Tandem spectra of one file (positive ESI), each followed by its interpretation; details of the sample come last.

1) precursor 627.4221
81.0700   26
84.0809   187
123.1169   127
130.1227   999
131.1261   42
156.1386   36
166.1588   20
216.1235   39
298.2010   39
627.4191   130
Best ion formula, uncertain: C33H59N2O9+. (p = 0.66). Retention 132 s.
Peaks: 627.4191 C33H59N2O9+ precursor; 130.1227 C7H16NO+; 123.1169 C9H15+; 84.0809 C5H10N+

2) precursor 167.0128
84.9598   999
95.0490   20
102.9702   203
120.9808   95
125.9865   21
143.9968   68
Likely inorganic or metal-containing ion. (p = 0.80). Retention 126 s.

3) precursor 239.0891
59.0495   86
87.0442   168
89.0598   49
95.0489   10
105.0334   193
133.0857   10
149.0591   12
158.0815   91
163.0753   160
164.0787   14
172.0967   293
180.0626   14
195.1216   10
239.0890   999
Composition C10H16NaO5+; not identified further. Another ion of the same compound would help confirm this. (p = 0.97). Retention 121 s.
Peaks: 239.0890 C10H16NaO5+ precursor; 163.0753 C10H11O2+ loss of H5NaO3; 149.0591 C9H9O2+ loss of CH7NaO3; 105.0334 C7H5O+; 89.0598 C4H9O2+; 87.0442 C4H7O2+; 59.0495 C3H7O+

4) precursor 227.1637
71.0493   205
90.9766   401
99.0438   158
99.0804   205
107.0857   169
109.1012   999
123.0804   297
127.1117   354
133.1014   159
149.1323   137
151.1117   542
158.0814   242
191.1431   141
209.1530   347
Likely formula C13H22O3 ([M+H]+, ion C13H23O3+). (p = 0.88). Retention 128 s.
Peaks: 209.1530 C13H21O2+ loss of H2O; 191.1431 C13H19O+ loss of 2 H2O; 151.1117 C10H15O+ loss of C3H8O2; 149.1323 C11H17+ loss of C2H6O3; 133.1014 C10H13+ loss of C3H10O3; 127.1117 C8H15O+; 123.0804 C8H11O+; 109.1012 C8H13+; 107.0857 C8H11+; 99.0804 C6H11O+; 99.0438 C5H7O2+; 71.0493 C4H7O+
Chance of each structure for C13H22O3 [M+H]+: 6,6-dimethyl-2,5,10-undecanetrione, CC(=O)CCCC(C)(C)C(=O)CCC(C)=O: 12%; something else: 88%

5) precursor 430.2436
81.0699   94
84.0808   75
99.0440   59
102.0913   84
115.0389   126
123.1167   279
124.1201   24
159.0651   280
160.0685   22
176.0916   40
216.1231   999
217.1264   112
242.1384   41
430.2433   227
Likely COC(=O)CCC(=O)OCCN1C(C)(C)CC(OC(=O)CCC(=O)OC)CC1(C)C (C21H35NO8, [M+H]+). Likely class: Carboxylic acids and derivatives. (p = 0.78). Retention 129 s.
Peaks: 430.2433 C21H36NO8+ precursor; 242.1384 C12H20NO4+; 216.1231 C10H18NO4+; 176.0916 C7H14NO4+; 159.0651 C7H11O4+ (piece *CCOC(=O)CCC(=O)OC); 123.1167 C9H15+; 115.0389 C5H7O3+ (piece *C(=O)CCC(=O)OC); 102.0913 C5H12NO+; 99.0440 C5H7O2+; 84.0808 C5H10N+ tetrahydropyridinium (piperidine type); 81.0699 C6H9+
Chance of each structure for C21H35NO8 [M+H]+: COC(=O)CCC(=O)OCCN1C(C)(C)CC(OC(=O)CCC(=O)OC)CC1(C)C: 78%; something else: 22%

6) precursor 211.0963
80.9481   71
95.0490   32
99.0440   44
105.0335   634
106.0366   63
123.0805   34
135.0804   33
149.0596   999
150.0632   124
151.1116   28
[M+H]+ of C11H14O4; a weak lead is 2-(2-Hydroxyethoxy)ethyl benzoate, O=C(OCCOCCO)c1ccccc1 or something close to it. (p = 0.52). Retention 130 s.
Peaks: 149.0596 C9H9O2+ loss of C2H6O2; 105.0335 C7H5O+; 99.0440 C5H7O2+
Chance of each structure for C11H14O4 [M+H]+: 2-(2-Hydroxyethoxy)ethyl benzoate, O=C(OCCOCCO)c1ccccc1: 44%; something else: 56%

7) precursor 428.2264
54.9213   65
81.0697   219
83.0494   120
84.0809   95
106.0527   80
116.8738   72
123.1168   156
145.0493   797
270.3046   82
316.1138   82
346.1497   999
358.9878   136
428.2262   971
Composition C19H35NNaO8+; not identified further. Another ion of the same compound would help confirm this. (p = 0.93). Retention 123 s.
Peaks: 428.2262 C19H35NNaO8+ precursor; 145.0493 C6H9O4+; 123.1168 C9H15+; 84.0809 C5H10N+; 83.0494 C5H7O+; 81.0697 C6H9+

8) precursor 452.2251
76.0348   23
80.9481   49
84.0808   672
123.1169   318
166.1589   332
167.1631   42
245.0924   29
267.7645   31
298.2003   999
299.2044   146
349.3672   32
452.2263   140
[M+Na]+ of C21H35NO8; best candidate, uncertain: COC(=O)CCC(=O)OCCN1C(C)(C)CC(OC(=O)CCC(=O)OC)CC1(C)C. (p = 0.52). Retention 130 s.
Peaks: 452.2263 C21H35NNaO8+ precursor; 166.1589 C11H20N+; 123.1169 C9H15+; 84.0808 C5H10N+
Chance of each structure for C21H35NO8 [M+Na]+: COC(=O)CCC(=O)OCCN1C(C)(C)CC(OC(=O)CCC(=O)OC)CC1(C)C: 52%; something else: 48%

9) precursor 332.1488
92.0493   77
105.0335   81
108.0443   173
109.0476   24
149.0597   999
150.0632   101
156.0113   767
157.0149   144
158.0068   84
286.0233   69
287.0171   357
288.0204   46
[M+NH4]+ of C18H18O5; best candidate, uncertain: Diethylene glycol dibenzoate, O=C(OCCOCCOC(=O)c1ccccc1)c1ccccc1. Retention 122 s.

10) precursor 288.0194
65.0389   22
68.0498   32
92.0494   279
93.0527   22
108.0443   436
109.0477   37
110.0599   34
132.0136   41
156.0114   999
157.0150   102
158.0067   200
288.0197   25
[M+H]+ of C10H10ClN3O3S; best candidate, uncertain: Cc1onc(NS(=O)(=O)c2ccc(N)cc2)c1Cl. (p = 0.67). Retention 123 s.
Peaks: 288.0197 C10H11ClN3O3S+ precursor; 156.0114 C6H6NO2S+; 108.0443 C6H6NO+; 92.0494 C6H6N+
Chance of each structure for C10H10ClN3O3S [M+H]+: Cc1onc(NS(=O)(=O)c2ccc(N)cc2)c1Cl: 67%; something else: 33%

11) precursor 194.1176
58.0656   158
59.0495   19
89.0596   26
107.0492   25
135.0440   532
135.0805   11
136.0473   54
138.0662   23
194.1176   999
[M]+ of C11H16NO2; a weak lead is (4-carboxyphenyl)methyl-trimethylazanium, C[N+](C)(C)Cc1ccc(C(=O)O)cc1 or something close to it. (p = 0.52). Retention 137 s.
Peaks: 194.1176 C11H16NO2+ precursor; 135.0440 C8H7O2+ loss of C3H9N; 107.0492 C7H7O+ loss of C4H9NO; 58.0656 C3H8N+
Chance of each structure for C11H16NO2 [M]+: (4-carboxyphenyl)methyl-trimethylazanium, C[N+](C)(C)Cc1ccc(C(=O)O)cc1: 39%; (3-carboxyphenyl)methyl-trimethylazanium, C[N+](C)(C)Cc1cccc(C(=O)O)c1: 6%; something else: 55%

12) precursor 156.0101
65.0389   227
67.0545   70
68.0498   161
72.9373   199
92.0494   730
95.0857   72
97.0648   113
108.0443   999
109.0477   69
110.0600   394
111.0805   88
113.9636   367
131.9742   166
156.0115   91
Likely formula C6H5NO2S ([M+H]+, ion C6H6NO2S+). (p = 0.82). Retention 123 s.
Peaks: 156.0115 C6H6NO2S+ precursor; 113.9636 C3NO2S+ loss of C3H6; 108.0443 C6H6NO+ loss of OS; 92.0494 C6H6N+ loss of O2S; 68.0498 C4H6N+ loss of C2O2S; 65.0389 C5H5+ loss of CHNO2S

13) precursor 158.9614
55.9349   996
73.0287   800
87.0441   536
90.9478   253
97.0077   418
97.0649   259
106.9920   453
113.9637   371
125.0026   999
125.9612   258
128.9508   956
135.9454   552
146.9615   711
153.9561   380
Likely inorganic or metal-containing ion. (p = 0.80). Retention 136 s.

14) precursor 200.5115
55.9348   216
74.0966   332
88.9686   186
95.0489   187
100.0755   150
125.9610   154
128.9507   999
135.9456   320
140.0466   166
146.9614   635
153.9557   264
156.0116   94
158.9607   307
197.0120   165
Likely inorganic or metal-containing ion. (p = 0.80). Retention 125 s.

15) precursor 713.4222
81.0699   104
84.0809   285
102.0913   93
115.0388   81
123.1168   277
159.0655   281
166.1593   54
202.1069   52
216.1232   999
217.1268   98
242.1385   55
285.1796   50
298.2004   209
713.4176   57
Best ion formula, uncertain: C36H61N2O12+. (p = 0.67). Retention 133 s.
Peaks: 713.4176 C36H61N2O12+ precursor; 298.2004 C16H28NO4+; 285.1796 C14H25N2O4+; 242.1385 C12H20NO4+; 216.1232 C10H18NO4+; 202.1069 C9H16NO4+; 166.1593 C11H20N+; 159.0655 C7H11O4+; 123.1168 C9H15+; 115.0388 C5H7O3+; 102.0913 C5H12NO+; 84.0809 C5H10N+; 81.0699 C6H9+

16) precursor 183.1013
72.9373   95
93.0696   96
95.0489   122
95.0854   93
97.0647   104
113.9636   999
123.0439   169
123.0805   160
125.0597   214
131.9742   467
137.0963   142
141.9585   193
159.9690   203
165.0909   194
Likely formula C10H14O3 ([M+H]+, ion C10H15O3+). Some main peaks are unassigned, so the spectrum may be mixed. Retention 129 s.

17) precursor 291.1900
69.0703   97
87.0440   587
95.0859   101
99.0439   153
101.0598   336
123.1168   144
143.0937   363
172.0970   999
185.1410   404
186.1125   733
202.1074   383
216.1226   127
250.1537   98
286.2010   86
Low-mass fragments fit 123.1168 C9H15+, 95.0859 C7H11+, 87.0440 C4H7O2+, 69.0703 C5H9+. Ranked ion formulas (unconfirmed): C13H27N2O5+ (score 0.12, explains 88%). Retention 126 s.

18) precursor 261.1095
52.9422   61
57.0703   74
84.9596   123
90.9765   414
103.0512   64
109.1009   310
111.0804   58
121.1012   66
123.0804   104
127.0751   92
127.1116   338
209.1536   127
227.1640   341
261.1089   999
Composition C13H18NaO4+; not identified further. Another ion of the same compound would help confirm this. Retention 128 s.

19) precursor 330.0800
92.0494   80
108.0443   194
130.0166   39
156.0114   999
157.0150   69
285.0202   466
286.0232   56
Ranked ion formulas (unconfirmed): C17H16NO4S+ (score 0.57, explains 83%). If right, neutral C17H15NO4S, [M+H]+. Under C17H16NO4S+: fragments: 285.0202 C15H9O4S+, 156.0114 C6H6NO2S+, 108.0443 C6H6NO+, 92.0494 C6H6N+. Retention 123 s.

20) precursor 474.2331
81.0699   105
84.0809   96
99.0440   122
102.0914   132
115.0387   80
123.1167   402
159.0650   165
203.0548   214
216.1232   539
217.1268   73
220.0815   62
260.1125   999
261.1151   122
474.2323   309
Best ion formula, uncertain: C22H36NO10+. (p = 0.70). Retention 119 s.
Peaks: 474.2323 C22H36NO10+ precursor; 260.1125 C11H18NO6+; 220.0815 C8H14NO6+; 216.1232 C10H18NO4+; 203.0548 C8H11O6+; 159.0650 C7H11O4+; 123.1167 C9H15+; 115.0387 C5H7O3+; 102.0914 C5H12NO+; 99.0440 C5H7O2+; 84.0809 C5H10N+; 81.0699 C6H9+

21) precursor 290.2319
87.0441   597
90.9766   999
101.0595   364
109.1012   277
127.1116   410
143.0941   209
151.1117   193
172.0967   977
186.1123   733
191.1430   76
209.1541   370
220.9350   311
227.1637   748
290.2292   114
Composition C15H32NO4+; not identified further. This scan alone may not settle the call. (p = 0.93). Retention 128 s.
Peaks: 227.1637 C13H23O3+ loss of C2H9NO; 209.1541 C13H21O2+ loss of C2H11NO2; 191.1430 C13H19O+ loss of C2H13NO3; 151.1117 C10H15O+; 127.1116 C8H15O+; 109.1012 C8H13+; 101.0595 C5H9O2+; 87.0441 C4H7O2+

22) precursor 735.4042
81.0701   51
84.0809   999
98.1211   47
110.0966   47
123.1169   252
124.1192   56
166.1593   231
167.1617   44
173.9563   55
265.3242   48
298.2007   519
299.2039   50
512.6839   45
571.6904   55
Low-mass fragments fit 166.1593 C11H20N+, 123.1169 C9H15+, 84.0809 C5H10N+, 81.0701 C6H9+. Often a marker: 84.0809 (lysine or pipecolate immonium); isomers are possible. Retention 134 s.

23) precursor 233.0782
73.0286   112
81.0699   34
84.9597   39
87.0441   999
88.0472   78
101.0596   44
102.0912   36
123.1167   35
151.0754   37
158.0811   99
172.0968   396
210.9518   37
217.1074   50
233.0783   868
[M+Na]+ of C11H14O4; best candidate, uncertain: 2-(2-Hydroxyethoxy)ethyl benzoate, O=C(OCCOCCO)c1ccccc1. Likely class: Benzene and substituted derivatives. Another ion of the same compound would help confirm this. (p = 0.58). Retention 125 s.
Peaks: 233.0783 C11H14NaO4+ precursor; 101.0596 C5H9O2+; 87.0441 C4H7O2+; 73.0286 C3H5O2+

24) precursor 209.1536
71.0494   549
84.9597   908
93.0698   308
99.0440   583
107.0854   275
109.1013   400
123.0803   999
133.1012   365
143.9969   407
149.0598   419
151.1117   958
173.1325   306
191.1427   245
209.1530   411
Likely formula C13H20O2 ([M+H]+, ion C13H21O2+). (p = 0.76). Retention 130 s.
Peaks: 209.1530 C13H21O2+ precursor; 191.1427 C13H19O+ loss of H2O; 173.1325 C13H17+ loss of 2 H2O; 151.1117 C10H15O+ loss of C3H6O; 133.1012 C10H13+ loss of C3H8O2; 123.0803 C8H11O+ loss of C5H10O; 109.1013 C8H13+; 107.0854 C8H11+; 99.0440 C5H7O2+; 93.0698 C7H9+; 71.0494 C4H7O+
Chance of each structure for C13H20O2 [M+H]+: CC(=O)C=CC12OC1(C)CCCC2(C)C: 12%; 3,5,5-trimethyl-4-(3-oxobutyl)cyclohex-2-en-1-one, CC(=O)CCC1C(C)=CC(=O)CC1(C)C: 9%; something else: 79%

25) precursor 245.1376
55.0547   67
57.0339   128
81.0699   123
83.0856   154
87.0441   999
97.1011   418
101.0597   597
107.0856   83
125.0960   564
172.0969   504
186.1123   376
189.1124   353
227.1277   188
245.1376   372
Best ion formula, uncertain: C12H21O5+. Another ion of the same compound would help confirm this. (p = 0.85). Retention 130 s.
Peaks: 245.1376 C12H21O5+ precursor; 227.1277 C12H19O4+ loss of H2O; 189.1124 C9H17O4+ loss of C3H4O; 125.0960 C8H13O+; 107.0856 C8H11+; 101.0597 C5H9O2+; 97.1011 C7H13+; 87.0441 C4H7O2+; 83.0856 C6H11+; 81.0699 C6H9+; 57.0339 C3H5O+; 55.0547 C4H7+

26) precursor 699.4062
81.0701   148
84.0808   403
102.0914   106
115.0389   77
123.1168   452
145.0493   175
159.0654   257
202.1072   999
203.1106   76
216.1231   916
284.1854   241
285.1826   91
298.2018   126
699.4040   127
Low-mass fragments fit 123.1168 C9H15+, 115.0389 C5H7O3+, 84.0808 C5H10N+, 81.0701 C6H9+. Often a marker: 84.0808 (lysine or pipecolate immonium); isomers are possible. Retention 122 s.

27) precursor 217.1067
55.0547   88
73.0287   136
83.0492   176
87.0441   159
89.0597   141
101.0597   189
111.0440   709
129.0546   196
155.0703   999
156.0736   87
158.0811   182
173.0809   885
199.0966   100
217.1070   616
[M+H]+ of C10H16O5; best candidate, uncertain: Lactone G (AA-DEG), O=C1CCCCC(=O)OCCOCCO1. (p = 0.62). Retention 121 s.
Peaks: 217.1070 C10H17O5+ precursor; 199.0966 C10H15O4+ loss of H2O; 173.0809 C8H13O4+ loss of C2H4O; 155.0703 C8H11O3+ loss of C2H6O2; 129.0546 C6H9O3+ loss of C4H8O2; 111.0440 C6H7O2+; 101.0597 C5H9O2+; 89.0597 C4H9O2+; 87.0441 C4H7O2+; 83.0492 C5H7O+; 73.0287 C3H5O2+; 55.0547 C4H7+
Chance of each structure for C10H16O5 [M+H]+: Lactone G (AA-DEG), O=C1CCCCC(=O)OCCOCCO1: 62%; something else: 38%

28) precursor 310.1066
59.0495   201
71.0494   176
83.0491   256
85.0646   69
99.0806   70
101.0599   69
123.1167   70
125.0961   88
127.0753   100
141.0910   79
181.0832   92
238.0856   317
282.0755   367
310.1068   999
Likely formula C18H15NO4 ([M+H]+, ion C18H16NO4+). (p = 0.90). Retention 129 s.
Peaks: 310.1068 C18H16NO4+ precursor; 282.0755 C16H12NO4+ loss of C2H4; 238.0856 C15H12NO2+ loss of C3H4O2; 101.0599 C5H9O2+; 85.0646 C5H9O+; 83.0491 C5H7O+; 71.0494 C4H7O+; 59.0495 C3H7O+

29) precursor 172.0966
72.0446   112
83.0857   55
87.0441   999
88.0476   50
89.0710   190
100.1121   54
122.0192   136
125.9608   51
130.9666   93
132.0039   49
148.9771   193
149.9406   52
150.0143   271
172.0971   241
Best ion formula, uncertain: C8H14NO3+. (p = 0.72). Retention 132 s.
Peaks: 172.0971 C8H14NO3+ precursor; 100.1121 C6H14N+ loss of C2O3; 87.0441 C4H7O2+ loss of C4H7NO; 83.0857 C6H11+ loss of C2H3NO3; 72.0446 C3H6NO+

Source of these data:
MS platform: Q Exactive
Run type: blank
Method: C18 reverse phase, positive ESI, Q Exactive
